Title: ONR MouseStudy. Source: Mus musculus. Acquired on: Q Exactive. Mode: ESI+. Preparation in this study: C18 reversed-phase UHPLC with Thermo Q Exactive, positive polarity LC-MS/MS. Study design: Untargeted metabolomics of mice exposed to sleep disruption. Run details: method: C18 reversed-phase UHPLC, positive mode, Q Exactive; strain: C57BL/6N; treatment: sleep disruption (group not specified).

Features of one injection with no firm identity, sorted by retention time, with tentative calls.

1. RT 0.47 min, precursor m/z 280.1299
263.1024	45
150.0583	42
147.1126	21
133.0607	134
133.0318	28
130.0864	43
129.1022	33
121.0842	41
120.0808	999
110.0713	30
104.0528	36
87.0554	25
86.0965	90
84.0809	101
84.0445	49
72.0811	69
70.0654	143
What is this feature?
Tentatively Phe-Asn, NC(=O)CC(NC(=O)C(N)Cc1ccccc1)C(=O)O or a related isomer (C13H17N3O4, [M+H]+). (p = 0.59).
Peak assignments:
- 70.0654 = C4H8N+
- 72.0811 = C4H10N+
- 84.0445 = C4H6NO+
- 84.0809 = C5H10N+
- 86.0965 = C5H12N+
- 120.0808 = C8H10N+
- 130.0864 = C6H12NO2+
- 133.0607 = C4H9N2O3+
- 263.1024 = C13H15N2O4+ (NH3 lost)
Possible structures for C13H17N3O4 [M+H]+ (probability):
- 0.59 Phe-Asn, NC(=O)CC(NC(=O)C(N)Cc1ccccc1)C(=O)O
- 0.41 none of these

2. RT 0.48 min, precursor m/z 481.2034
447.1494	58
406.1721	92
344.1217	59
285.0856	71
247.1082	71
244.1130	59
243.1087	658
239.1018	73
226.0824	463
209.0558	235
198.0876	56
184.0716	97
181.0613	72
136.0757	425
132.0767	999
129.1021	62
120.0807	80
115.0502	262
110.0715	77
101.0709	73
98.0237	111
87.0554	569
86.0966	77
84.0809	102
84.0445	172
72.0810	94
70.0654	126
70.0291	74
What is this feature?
By mass alone: 120.0807 C8H10N+, 115.0502 C4H7N2O2+, 101.0709 C4H9N2O+, 98.0237 C4H4NO2+, 87.0554 C3H7N2O+, 86.0966 C5H12N+, 84.0809 C5H10N+, 84.0445 C4H6NO+, 72.0810 C4H10N+, 70.0654 C4H8N+, 70.0291 C3H4NO+. Possible markers: 84.0445 (glutamate or glutamine fragment).

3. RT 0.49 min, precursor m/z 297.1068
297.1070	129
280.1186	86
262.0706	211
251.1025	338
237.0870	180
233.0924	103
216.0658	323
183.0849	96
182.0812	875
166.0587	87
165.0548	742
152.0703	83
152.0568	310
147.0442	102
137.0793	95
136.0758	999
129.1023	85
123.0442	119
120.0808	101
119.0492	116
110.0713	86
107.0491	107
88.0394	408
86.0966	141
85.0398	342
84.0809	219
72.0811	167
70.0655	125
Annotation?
Likely Aspartyltyrosine, NC(CC(=O)O)C(=O)NC(Cc1ccc(O)cc1)C(=O)O or a close isomer (C13H16N2O6, [M+H]+). (p = 0.77).
Peak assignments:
- 70.0655 = C4H8N+
- 72.0811 = C4H10N+
- 84.0809 = C5H10N+
- 85.0398 = C3H5N2O+
- 86.0966 = C5H12N+
- 88.0394 = C3H6NO2+
- 107.0491 = C7H7O+
- 119.0492 = C8H7O+
- 120.0808 = C8H10N+
- 123.0442 = C7H7O2+
- 129.1023 = C6H13N2O+
- 136.0758 = C8H10NO+
- 147.0442 = C9H7O2+
- 152.0703 = C8H10NO2+
- 165.0548 = C9H9O3+
- 182.0812 = C9H12NO3+
- 216.0658 = C12H10NO3+ (CH7NO3 lost)
- 233.0924 = C12H13N2O3+ (CH2O2 + H2O lost)
- 237.0870 = C11H13N2O4+ (C2H4O2 lost)
- 251.1025 = C12H15N2O4+ (CH2O2 lost)
- 262.0706 = C13H12NO5+ (H2O + NH3 lost)
- 297.1070 = C13H17N2O6+ precursor
Possible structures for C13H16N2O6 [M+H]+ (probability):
- 0.77 Aspartyltyrosine, NC(CC(=O)O)C(=O)NC(Cc1ccc(O)cc1)C(=O)O
- 0.03 NC(CC(=O)NC(Cc1ccc(O)cc1)C(=O)O)C(=O)O
- 0.20 none of these

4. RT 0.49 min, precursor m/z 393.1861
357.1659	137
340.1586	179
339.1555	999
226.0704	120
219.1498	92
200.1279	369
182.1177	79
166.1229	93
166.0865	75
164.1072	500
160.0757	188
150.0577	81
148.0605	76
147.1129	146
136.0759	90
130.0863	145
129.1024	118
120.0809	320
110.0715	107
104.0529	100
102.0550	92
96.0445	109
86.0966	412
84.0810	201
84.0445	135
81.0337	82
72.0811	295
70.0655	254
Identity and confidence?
Ion C16H29N2O9+, likely [M+H]+ of C16H28N2O9; structure open. A better scan would help confirm this. (p = 0.71).
Peak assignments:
- 70.0655 = C4H8N+
- 72.0811 = C4H10N+
- 81.0337 = C5H5O+
- 84.0445 = C4H6NO+
- 84.0810 = C5H10N+
- 86.0966 = C5H12N+
- 96.0445 = C5H6NO+
- 102.0550 = C4H8NO2+
- 120.0809 = C8H10N+
- 129.1024 = C6H13N2O+
- 130.0863 = C6H12NO2+
- 136.0759 = C8H10NO+
- 147.1129 = C6H15N2O2+
- 148.0605 = C5H10NO4+
- 160.0757 = C10H10NO+
- 164.1072 = C10H14NO+
- 166.0865 = C9H12NO2+
- 166.1229 = C10H16NO+
- 182.1177 = C10H16NO2+
- 200.1279 = C10H18NO3+
- 219.1498 = C13H19N2O+
- 339.1555 = C16H23N2O6+ (3 H2O lost)
- 357.1659 = C16H25N2O7+ (2 H2O lost)

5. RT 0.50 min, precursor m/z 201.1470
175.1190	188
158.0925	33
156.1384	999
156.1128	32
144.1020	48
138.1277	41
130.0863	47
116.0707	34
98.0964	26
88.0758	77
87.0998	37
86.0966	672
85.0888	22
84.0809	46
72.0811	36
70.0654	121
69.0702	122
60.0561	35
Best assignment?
By mass alone: 156.1384 C9H18NO+, 69.0702 C5H9+.

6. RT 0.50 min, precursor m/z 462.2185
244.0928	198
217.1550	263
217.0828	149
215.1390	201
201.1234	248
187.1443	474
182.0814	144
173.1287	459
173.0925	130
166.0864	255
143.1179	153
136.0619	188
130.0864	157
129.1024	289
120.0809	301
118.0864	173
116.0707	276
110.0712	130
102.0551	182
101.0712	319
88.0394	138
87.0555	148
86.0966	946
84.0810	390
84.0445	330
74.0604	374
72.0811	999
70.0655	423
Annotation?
Ion formula probably C18H32N5O9+. (p = 0.72).
Peak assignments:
- 70.0655 = C4H8N+
- 72.0811 = C4H10N+
- 74.0604 = C3H8NO+
- 84.0445 = C4H6NO+
- 84.0810 = C5H10N+
- 86.0966 = C5H12N+
- 87.0555 = C3H7N2O+
- 88.0394 = C3H6NO2+
- 101.0712 = C4H9N2O+
- 102.0551 = C4H8NO2+
- 110.0712 = C5H8N3+
- 116.0707 = C5H10NO2+
- 118.0864 = C5H12NO2+
- 120.0809 = C8H10N+
- 129.1024 = C6H13N2O+
- 130.0864 = C6H12NO2+
- 136.0619 = C5H6N5+
- 143.1179 = C7H15N2O+
- 166.0864 = C9H12NO2+
- 173.0925 = C7H13N2O3+
- 173.1287 = C8H17N2O2+
- 182.0814 = C9H12NO3+
- 187.1443 = C9H19N2O2+
- 201.1234 = C9H17N2O3+
- 215.1390 = C10H19N2O3+
- 217.0828 = C8H13N2O5+
- 217.1550 = C10H21N2O3+
- 244.0928 = C9H14N3O5+

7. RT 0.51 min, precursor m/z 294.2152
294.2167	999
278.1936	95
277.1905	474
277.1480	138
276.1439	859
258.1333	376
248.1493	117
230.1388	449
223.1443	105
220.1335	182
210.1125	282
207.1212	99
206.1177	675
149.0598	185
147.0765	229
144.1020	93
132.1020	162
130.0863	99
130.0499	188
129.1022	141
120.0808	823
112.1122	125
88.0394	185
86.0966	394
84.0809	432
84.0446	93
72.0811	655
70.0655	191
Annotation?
Ion C16H28N3O2+, likely [M+H]+ of C16H27N3O2; structure open. (p = 0.93).
Peak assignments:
- 70.0655 = C4H8N+
- 72.0811 = C4H10N+
- 84.0446 = C4H6NO+
- 84.0809 = C5H10N+
- 86.0966 = C5H12N+
- 88.0394 = C3H6NO2+
- 112.1122 = C7H14N+
- 120.0808 = C8H10N+
- 129.1022 = C6H13N2O+
- 130.0863 = C6H12NO2+
- 132.1020 = C6H14NO2+
- 144.1020 = C7H14NO2+
- 149.0598 = C9H9O2+
- 206.1177 = C12H16NO2+ (C4H12N2 lost)
- 220.1335 = C13H18NO2+ (C3H10N2 lost)
- 223.1443 = C12H19N2O2+ (C4H9N lost)
- 277.1905 = C16H25N2O2+ (NH3 lost)
- 294.2167 = C16H28N3O2+ precursor
Possible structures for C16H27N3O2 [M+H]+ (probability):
- 0.09 NCCCCNCCCNC(=O)CCc1ccc(O)cc1 (in silico)
- 0.03 NCCCNCCCCNC(=O)CCc1ccc(O)cc1 (in silico)
- 0.88 none of these

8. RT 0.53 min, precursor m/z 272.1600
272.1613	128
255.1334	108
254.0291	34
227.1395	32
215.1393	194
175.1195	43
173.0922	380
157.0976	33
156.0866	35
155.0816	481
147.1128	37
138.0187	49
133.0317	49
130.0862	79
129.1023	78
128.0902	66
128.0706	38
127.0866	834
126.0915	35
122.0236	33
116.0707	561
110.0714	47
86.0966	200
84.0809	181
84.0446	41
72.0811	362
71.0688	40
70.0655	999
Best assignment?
Tentatively Gly-Pro-Val, CC(C)C(NC(=O)C1CCCN1C(=O)CN)C(=O)O or a related isomer (C12H21N3O4, [M+H]+). (p = 0.64).
Peak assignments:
- 70.0655 = C4H8N+
- 72.0811 = C4H10N+
- 84.0446 = C4H6NO+
- 84.0809 = C5H10N+
- 86.0966 = C5H12N+
- 110.0714 = C5H8N3+
- 116.0707 = C5H10NO2+
- 127.0866 = C6H11N2O+
- 129.1023 = C6H13N2O+
- 130.0862 = C6H12NO2+
- 138.0187 = C6H4NO3+
- 155.0816 = C7H11N2O2+
- 173.0922 = C7H13N2O3+ (C5H9NO lost)
- 215.1393 = C10H19N2O3+ (C2H3NO lost)
- 255.1334 = C12H19N2O4+ (NH3 lost)
- 272.1613 = C12H22N3O4+ precursor
Possible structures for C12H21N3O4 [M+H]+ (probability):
- 0.64 Gly-Pro-Val, CC(C)C(NC(=O)C1CCCN1C(=O)CN)C(=O)O
- 0.36 none of these

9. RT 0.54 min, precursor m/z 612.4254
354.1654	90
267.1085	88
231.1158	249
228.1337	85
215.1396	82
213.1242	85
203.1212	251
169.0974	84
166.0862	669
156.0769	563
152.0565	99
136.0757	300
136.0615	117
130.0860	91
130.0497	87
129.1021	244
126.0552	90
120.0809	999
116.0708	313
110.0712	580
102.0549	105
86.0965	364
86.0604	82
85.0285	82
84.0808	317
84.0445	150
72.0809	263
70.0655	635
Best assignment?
By mass alone: 130.0497 C5H8NO3+, 126.0552 C6H8NO2+, 120.0809 C8H10N+, 116.0708 C5H10NO2+, 102.0549 C4H8NO2+, 86.0965 C5H12N+, 86.0604 C4H8NO+, 85.0285 C4H5O2+, 84.0808 C5H10N+, 84.0445 C4H6NO+, 72.0809 C4H10N+, 70.0655 C4H8N+. Possible markers: 120.0809 (phenylalanine immonium), 86.0965 (leucine or isoleucine immonium), 84.0808 (lysine or pipecolate immonium).

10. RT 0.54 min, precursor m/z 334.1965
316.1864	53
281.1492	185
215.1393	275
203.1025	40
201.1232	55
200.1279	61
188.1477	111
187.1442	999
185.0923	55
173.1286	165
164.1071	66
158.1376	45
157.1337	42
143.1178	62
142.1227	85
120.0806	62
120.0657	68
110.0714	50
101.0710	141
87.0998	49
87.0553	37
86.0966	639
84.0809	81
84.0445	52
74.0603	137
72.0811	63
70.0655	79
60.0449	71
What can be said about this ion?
Tentatively Leu-Thr-Thr, CC(C)CC(N)C(=O)NC(C(=O)NC(C(=O)O)C(C)O)C(C)O or a related isomer (C14H27N3O6, [M+H]+). (p = 0.51).
Peak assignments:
- 60.0449 = C2H6NO+
- 70.0655 = C4H8N+
- 72.0811 = C4H10N+
- 74.0603 = C3H8NO+
- 84.0445 = C4H6NO+
- 84.0809 = C5H10N+
- 86.0966 = C5H12N+
- 101.0710 = C4H9N2O+
- 110.0714 = C5H8N3+
- 120.0657 = C4H10NO3+
- 120.0806 = C8H10N+
- 142.1227 = C8H16NO+
- 143.1178 = C7H15N2O+
- 157.1337 = C8H17N2O+
- 164.1071 = C10H14NO+
- 173.1286 = C8H17N2O2+
- 185.0923 = C8H13N2O3+
- 187.1442 = C9H19N2O2+
- 200.1279 = C10H18NO3+
- 201.1232 = C9H17N2O3+
- 203.1025 = C8H15N2O4+
- 215.1393 = C10H19N2O3+
- 281.1492 = C14H21N2O4+ (2 H2O + NH3 lost)
- 316.1864 = C14H26N3O5+ (H2O lost)
Possible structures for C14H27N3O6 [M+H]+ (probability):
- 0.28 Leu-Thr-Thr, CC(C)CC(N)C(=O)NC(C(=O)NC(C(=O)O)C(C)O)C(C)O
- 0.08 Ile-Thr-Thr, CCC(C)C(N)C(=O)NC(C(=O)NC(C(=O)O)C(C)O)C(C)O
- 0.64 none of these

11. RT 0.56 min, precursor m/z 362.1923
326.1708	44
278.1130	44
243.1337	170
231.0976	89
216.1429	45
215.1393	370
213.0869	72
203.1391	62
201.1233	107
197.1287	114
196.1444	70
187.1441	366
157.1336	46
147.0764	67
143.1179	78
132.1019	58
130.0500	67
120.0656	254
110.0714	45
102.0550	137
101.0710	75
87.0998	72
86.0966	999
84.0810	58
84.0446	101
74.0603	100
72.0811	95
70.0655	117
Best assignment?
Tentatively Leu-Thr-Glu, CC(C)CC(N)C(=O)NC(C(=O)NC(CCC(=O)O)C(=O)O)C(C)O or a related isomer (C15H27N3O7, [M+H]+). (p = 0.51).
Peak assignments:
- 70.0655 = C4H8N+
- 72.0811 = C4H10N+
- 74.0603 = C3H8NO+
- 84.0446 = C4H6NO+
- 84.0810 = C5H10N+
- 86.0966 = C5H12N+
- 101.0710 = C4H9N2O+
- 102.0550 = C4H8NO2+
- 110.0714 = C5H8N3+
- 120.0656 = C4H10NO3+
- 130.0500 = C5H8NO3+
- 132.1019 = C6H14NO2+
- 143.1179 = C7H15N2O+
- 147.0764 = C5H11N2O3+
- 157.1336 = C8H17N2O+
- 187.1441 = C9H19N2O2+
- 196.1444 = C10H18N3O+
- 197.1287 = C10H17N2O2+
- 201.1233 = C9H17N2O3+
- 203.1391 = C9H19N2O3+
- 213.0869 = C9H13N2O4+
- 215.1393 = C10H19N2O3+
- 231.0976 = C9H15N2O5+
- 243.1337 = C11H19N2O4+
- 278.1130 = C13H16N3O4+ (C2H12O3 lost)
- 326.1708 = C15H24N3O5+ (2 H2O lost)
Possible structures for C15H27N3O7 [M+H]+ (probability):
- 0.09 Leu-Glu-Thr, CC(C)CC(N)C(=O)NC(CCC(=O)O)C(=O)NC(C(=O)O)C(C)O
- 0.05 Ile-Glu-Thr, CCC(C)C(N)C(=O)NC(CCC(=O)O)C(=O)NC(C(=O)O)C(C)O
- 0.04 Leu-Thr-Glu, CC(C)CC(N)C(=O)NC(C(=O)NC(CCC(=O)O)C(=O)O)C(C)O
- 0.82 none of these

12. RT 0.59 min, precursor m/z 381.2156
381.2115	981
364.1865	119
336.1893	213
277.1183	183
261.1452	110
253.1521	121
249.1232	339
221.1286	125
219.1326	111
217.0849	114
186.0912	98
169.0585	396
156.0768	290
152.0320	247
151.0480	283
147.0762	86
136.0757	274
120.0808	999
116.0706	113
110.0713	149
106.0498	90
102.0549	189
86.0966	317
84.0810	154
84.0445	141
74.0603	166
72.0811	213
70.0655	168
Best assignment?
By mass alone: 147.0762 C5H11N2O3+, 120.0808 C8H10N+, 116.0706 C5H10NO2+, 106.0498 C3H8NO3+, 102.0549 C4H8NO2+, 86.0966 C5H12N+, 84.0810 C5H10N+, 84.0445 C4H6NO+, 74.0603 C3H8NO+, 72.0811 C4H10N+, 70.0655 C4H8N+. Possible markers: 120.0808 (phenylalanine immonium), 86.0966 (leucine or isoleucine immonium), 84.0810 (lysine or pipecolate immonium).

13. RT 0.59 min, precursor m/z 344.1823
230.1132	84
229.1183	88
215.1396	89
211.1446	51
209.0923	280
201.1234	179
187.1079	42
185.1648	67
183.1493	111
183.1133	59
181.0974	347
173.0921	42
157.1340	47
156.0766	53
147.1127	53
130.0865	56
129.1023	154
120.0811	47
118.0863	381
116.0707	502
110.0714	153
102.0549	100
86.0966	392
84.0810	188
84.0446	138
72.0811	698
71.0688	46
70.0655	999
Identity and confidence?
Tentatively Glu-Val-Pro, CC(C)C(NC(=O)C(N)CCC(=O)O)C(=O)N1CCCC1C(=O)O or a related isomer (C15H25N3O6, [M+H]+). Class: Carboxylic acids and derivatives. (p = 0.55).
Peak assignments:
- 70.0655 = C4H8N+
- 72.0811 = C4H10N+
- 84.0446 = C4H6NO+
- 84.0810 = C5H10N+
- 86.0966 = C5H12N+
- 102.0549 = C4H8NO2+
- 110.0714 = C5H8N3+
- 116.0707 = C5H10NO2+
- 118.0863 = C5H12NO2+
- 120.0811 = C8H10N+
- 129.1023 = C6H13N2O+
- 130.0865 = C6H12NO2+
- 147.1127 = C6H15N2O2+
- 156.0766 = C6H10N3O2+
- 157.1340 = C8H17N2O+
- 173.0921 = C7H13N2O3+
- 181.0974 = C9H13N2O2+
- 183.1133 = C9H15N2O2+
- 183.1493 = C10H19N2O+
- 185.1648 = C10H21N2O+
- 187.1079 = C8H15N2O3+
- 201.1234 = C9H17N2O3+
- 209.0923 = C10H13N2O3+
- 211.1446 = C11H19N2O2+
- 215.1396 = C10H19N2O3+
- 229.1183 = C10H17N2O4+
- 230.1132 = C9H16N3O4+
Possible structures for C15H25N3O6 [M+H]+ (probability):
- 0.55 Glu-Val-Pro, CC(C)C(NC(=O)C(N)CCC(=O)O)C(=O)N1CCCC1C(=O)O
- 0.04 Val-Glu-Pro, CC(C)C(N)C(=O)NC(CCC(=O)O)C(=O)N1CCCC1C(=O)O
- 0.04 Pro-Glu-Val, CC(C)C(NC(=O)C(CCC(=O)O)NC(=O)C1CCCN1)C(=O)O
- 0.37 none of these

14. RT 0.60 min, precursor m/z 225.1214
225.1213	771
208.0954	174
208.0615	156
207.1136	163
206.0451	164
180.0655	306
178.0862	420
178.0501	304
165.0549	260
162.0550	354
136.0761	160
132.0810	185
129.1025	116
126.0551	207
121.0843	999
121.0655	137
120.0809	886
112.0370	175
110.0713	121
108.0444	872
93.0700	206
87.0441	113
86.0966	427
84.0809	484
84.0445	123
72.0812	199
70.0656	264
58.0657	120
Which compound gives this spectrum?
Ion formula probably C9H18N2NaO3+. This ion alone may not settle the call. (p = 0.89).
Peak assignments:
- 58.0657 = C3H8N+
- 70.0656 = C4H8N+
- 72.0812 = C4H10N+
- 84.0445 = C4H6NO+
- 84.0809 = C5H10N+
- 86.0966 = C5H12N+
- 87.0441 = C4H7O2+
- 93.0700 = C7H9+
- 108.0444 = C6H6NO+
- 112.0370 = C3H7NNaO2+
- 120.0809 = C8H10N+
- 121.0655 = C8H9O+
- 126.0551 = C6H8NO2+ (C3H10NNaO lost)
- 129.1025 = C6H13N2O+ (C3H5NaO2 lost)
- 132.0810 = C9H10N+ (H8NNaO3 lost)
- 136.0761 = C8H10NO+ (CH8NNaO2 lost)
- 208.0954 = C9H15NNaO3+ (NH3 lost)
- 225.1213 = C9H18N2NaO3+ precursor

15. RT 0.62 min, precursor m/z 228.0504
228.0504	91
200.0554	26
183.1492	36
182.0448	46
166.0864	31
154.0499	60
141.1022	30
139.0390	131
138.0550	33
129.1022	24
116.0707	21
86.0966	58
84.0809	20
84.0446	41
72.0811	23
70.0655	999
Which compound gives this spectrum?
The ion is C9H10NO6+.

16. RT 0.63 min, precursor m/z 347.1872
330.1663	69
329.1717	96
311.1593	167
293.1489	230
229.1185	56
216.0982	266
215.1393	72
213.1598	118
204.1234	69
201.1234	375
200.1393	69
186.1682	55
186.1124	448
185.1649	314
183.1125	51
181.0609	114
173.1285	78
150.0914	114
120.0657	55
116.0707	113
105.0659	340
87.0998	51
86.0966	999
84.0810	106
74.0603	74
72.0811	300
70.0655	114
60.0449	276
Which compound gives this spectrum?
By mass alone: 120.0657 C4H10NO3+, 116.0707 C5H10NO2+, 105.0659 C3H9N2O2+, 86.0966 C5H12N+, 84.0810 C5H10N+, 74.0603 C3H8NO+, 72.0811 C4H10N+, 70.0655 C4H8N+, 60.0449 C2H6NO+. Possible markers: 86.0966 (leucine or isoleucine immonium).

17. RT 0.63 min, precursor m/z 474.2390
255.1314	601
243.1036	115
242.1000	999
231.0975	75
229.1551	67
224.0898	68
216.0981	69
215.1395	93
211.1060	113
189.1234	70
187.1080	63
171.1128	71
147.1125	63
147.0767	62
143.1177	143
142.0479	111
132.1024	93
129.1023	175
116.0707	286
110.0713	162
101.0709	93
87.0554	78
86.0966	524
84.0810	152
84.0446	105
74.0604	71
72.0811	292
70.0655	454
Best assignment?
By mass alone: 147.1125 C6H15N2O2+, 132.1024 C6H14NO2+, 129.1023 C6H13N2O+, 116.0707 C5H10NO2+, 101.0709 C4H9N2O+, 87.0554 C3H7N2O+, 86.0966 C5H12N+, 84.0810 C5H10N+, 84.0446 C4H6NO+, 74.0604 C3H8NO+, 72.0811 C4H10N+, 70.0655 C4H8N+. Possible markers: 86.0966 (leucine or isoleucine immonium), 84.0810 (lysine or pipecolate immonium), 70.0655 (proline immonium).

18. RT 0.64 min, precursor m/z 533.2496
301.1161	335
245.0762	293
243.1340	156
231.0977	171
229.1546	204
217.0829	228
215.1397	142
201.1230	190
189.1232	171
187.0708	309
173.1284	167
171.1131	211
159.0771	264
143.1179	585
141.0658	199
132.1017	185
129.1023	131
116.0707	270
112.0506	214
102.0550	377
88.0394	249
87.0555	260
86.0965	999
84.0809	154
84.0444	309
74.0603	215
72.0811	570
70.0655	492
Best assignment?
Formula candidates: C27H37N2O9+, score 0.08. By mass alone: 141.0658 C6H9N2O2+, 116.0707 C5H10NO2+, 102.0550 C4H8NO2+, 88.0394 C3H6NO2+, 87.0555 C3H7N2O+, 86.0965 C5H12N+, 84.0809 C5H10N+, 84.0444 C4H6NO+, 74.0603 C3H8NO+, 72.0811 C4H10N+, 70.0655 C4H8N+. Possible markers: 86.0965 (leucine or isoleucine immonium), 84.0809 (lysine or pipecolate immonium), 84.0444 (glutamate or glutamine fragment).

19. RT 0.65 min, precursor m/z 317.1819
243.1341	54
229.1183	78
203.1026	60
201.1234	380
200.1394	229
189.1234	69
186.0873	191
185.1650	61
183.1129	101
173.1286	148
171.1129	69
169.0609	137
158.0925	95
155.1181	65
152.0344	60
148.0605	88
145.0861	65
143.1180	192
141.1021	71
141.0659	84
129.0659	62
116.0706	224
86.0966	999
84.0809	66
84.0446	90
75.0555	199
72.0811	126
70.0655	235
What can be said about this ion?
Ion C13H25N4O5+, likely [M+H]+ of C13H24N4O5; structure open. (p = 0.87).
Peak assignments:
- 70.0655 = C4H8N+
- 72.0811 = C4H10N+
- 75.0555 = C2H7N2O+
- 84.0446 = C4H6NO+
- 84.0809 = C5H10N+
- 86.0966 = C5H12N+
- 116.0706 = C5H10NO2+
- 129.0659 = C5H9N2O2+
- 141.0659 = C6H9N2O2+
- 141.1021 = C7H13N2O+
- 143.1180 = C7H15N2O+
- 145.0861 = C7H13O3+
- 148.0605 = C5H10NO4+
- 152.0344 = C7H6NO3+
- 155.1181 = C8H15N2O+
- 158.0925 = C6H12N3O2+
- 169.0609 = C7H9N2O3+
- 171.1129 = C8H15N2O2+
- 173.1286 = C8H17N2O2+
- 183.1129 = C9H15N2O2+
- 185.1650 = C10H21N2O+
- 186.0873 = C7H12N3O3+
- 189.1234 = C8H17N2O3+
- 200.1394 = C9H18N3O2+
- 201.1234 = C9H17N2O3+
- 203.1026 = C8H15N2O4+
- 229.1183 = C10H17N2O4+ (C3H8N2O lost)
- 243.1341 = C11H19N2O4+ (C2H6N2O lost)
